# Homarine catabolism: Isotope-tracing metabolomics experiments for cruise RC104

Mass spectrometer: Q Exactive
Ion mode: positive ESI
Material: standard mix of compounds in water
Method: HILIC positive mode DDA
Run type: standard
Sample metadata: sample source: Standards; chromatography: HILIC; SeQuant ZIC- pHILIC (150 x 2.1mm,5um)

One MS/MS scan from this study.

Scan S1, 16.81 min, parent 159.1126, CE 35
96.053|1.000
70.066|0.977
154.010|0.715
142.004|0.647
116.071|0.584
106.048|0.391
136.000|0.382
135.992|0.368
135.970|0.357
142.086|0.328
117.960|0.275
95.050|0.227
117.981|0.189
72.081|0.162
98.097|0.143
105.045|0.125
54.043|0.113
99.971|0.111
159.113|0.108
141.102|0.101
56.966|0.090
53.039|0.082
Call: Tentative composition C7H15N2O2+. Much of the strong signal is not assigned to this ion. The spectrum may be mixed.
